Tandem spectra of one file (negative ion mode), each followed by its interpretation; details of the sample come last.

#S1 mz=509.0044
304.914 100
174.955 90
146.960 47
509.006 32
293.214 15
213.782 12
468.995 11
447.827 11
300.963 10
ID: Likely inorganic or metal-containing ion. (p = 0.80) The spectrum may be mixed. Retention time: 7.2 min. Collision energy 40.

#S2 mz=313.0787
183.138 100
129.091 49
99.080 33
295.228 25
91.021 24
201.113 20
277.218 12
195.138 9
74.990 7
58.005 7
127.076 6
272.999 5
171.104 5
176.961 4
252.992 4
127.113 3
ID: Not annotated. The spectrum may be mixed. Retention time: 7.3 min. Collision energy 40.

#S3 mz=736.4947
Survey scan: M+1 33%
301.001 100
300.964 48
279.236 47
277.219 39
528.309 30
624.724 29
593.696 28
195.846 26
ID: Best ion formula, uncertain: C41H71NO8P-. This scan alone may not settle the call. Retention time: 7.2 min. Collision energy 40.

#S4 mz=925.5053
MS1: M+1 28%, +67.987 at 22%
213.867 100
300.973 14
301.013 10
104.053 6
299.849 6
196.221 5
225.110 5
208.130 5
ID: Best ion formula, uncertain: C46H79NaO15P-. Another ion of the same compound would help confirm this. Some main peaks are unassigned, so the spectrum may be mixed. Retention time: 7.2 min. Collision energy 40.

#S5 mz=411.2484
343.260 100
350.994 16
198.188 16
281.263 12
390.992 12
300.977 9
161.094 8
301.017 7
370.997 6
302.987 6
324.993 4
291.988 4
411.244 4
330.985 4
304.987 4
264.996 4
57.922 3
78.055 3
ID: Best ion formula, uncertain: C19H36N2NaO6-. Another ion of the same compound would help confirm this. The spectrum may be mixed. Retention time: 7.3 min. Collision energy 40.

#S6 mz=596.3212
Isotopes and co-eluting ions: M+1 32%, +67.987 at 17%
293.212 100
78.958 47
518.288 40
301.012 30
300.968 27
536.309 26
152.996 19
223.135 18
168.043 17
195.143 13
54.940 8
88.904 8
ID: Tentatively the lipid LPC 18:2;O2 (C26H50NO9P, [M+HCOO]-). (p = 0.57). Retention time: 7.3 min. Collision energy 40.

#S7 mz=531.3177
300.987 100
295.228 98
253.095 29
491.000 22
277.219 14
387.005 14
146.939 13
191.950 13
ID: Best ion formula, uncertain: C27H47O10-. The spectrum may be mixed. Retention time: 7.2 min. Collision energy 40.

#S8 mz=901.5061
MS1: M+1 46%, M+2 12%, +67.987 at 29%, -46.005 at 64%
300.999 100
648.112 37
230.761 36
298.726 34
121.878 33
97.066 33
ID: Best ion formula, uncertain: C44H79NaO15P-. Another ion of the same compound would help confirm this. Some main peaks are unassigned, so the spectrum may be mixed. Retention time: 7.2 min. Collision energy 40.

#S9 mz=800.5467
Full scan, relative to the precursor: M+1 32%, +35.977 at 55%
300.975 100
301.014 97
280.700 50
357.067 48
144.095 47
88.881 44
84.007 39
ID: Best ion formula, uncertain: C43H79NO10P-. This scan alone may not settle the call. Retention time: 7.2 min. Collision energy 40.

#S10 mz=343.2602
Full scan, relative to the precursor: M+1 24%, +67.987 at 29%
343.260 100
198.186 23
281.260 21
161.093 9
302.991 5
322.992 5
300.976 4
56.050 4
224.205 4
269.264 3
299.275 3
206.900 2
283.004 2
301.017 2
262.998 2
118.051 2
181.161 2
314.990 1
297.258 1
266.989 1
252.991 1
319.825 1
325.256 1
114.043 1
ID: Ion formula C18H35N2O4-; adduct and structure open. Retention time: 7.3 min. Collision energy 40.

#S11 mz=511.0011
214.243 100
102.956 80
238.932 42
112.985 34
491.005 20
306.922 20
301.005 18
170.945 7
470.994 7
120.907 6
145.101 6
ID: Likely inorganic or metal-containing ion. This scan alone may not settle the call. (p = 0.78) The spectrum may be mixed. Retention time: 7.2 min. Collision energy 40.

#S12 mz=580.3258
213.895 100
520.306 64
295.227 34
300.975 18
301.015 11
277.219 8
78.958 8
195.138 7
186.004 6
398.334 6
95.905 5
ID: Ion formula C27H51NO10P-; adduct and structure open. This scan alone may not settle the call. The spectrum may be mixed. Retention time: 7.2 min. Collision energy 40.

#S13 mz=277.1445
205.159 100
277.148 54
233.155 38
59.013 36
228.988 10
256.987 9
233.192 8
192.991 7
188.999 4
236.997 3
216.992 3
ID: Ion C16H21O4-, likely [M-H]- of C16H22O4; structure open. Class: Benzene and substituted derivatives. This scan alone may not settle the call. (p = 0.92) The spectrum may be mixed. Retention time: 7.2 min. Collision energy 40.
Ranked candidates for C16H22O4 [M-H]-: Octyl hydrogen phthalate, CCCCCCCCOC(=O)c1ccccc1C(=O)O 0.14; MEHP, CCCCC(CC)COC(=O)c1ccccc1C(=O)O 0.09; other 0.77

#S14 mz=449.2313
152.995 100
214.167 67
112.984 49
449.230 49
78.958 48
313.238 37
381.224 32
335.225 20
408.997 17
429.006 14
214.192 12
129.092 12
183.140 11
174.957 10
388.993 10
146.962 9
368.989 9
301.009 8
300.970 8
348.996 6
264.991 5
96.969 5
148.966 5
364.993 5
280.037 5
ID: Best ion formula, uncertain: C21H38O8P-. The spectrum may be mixed. Retention time: 7.2 min. Collision energy 40.

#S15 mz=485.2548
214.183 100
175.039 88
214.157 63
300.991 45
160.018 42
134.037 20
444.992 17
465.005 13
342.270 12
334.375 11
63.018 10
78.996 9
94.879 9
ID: Best ion formula, uncertain: C28H37O7-. The spectrum may be mixed. Retention time: 7.2 min. Collision energy 40.

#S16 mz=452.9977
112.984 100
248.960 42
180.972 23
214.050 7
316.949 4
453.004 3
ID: Likely inorganic or metal-containing ion. (p = 0.80) The spectrum may be mixed. Retention time: 7.2 min. Collision energy 40.

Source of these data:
Organism: Triticum aestivum
MS platform: Thermo Q Exactive HF-X Orbitrap
Extract: 80% methanol
Material: grain
Method: negative polarity, C18
Strain: Zhengmai 7698
Run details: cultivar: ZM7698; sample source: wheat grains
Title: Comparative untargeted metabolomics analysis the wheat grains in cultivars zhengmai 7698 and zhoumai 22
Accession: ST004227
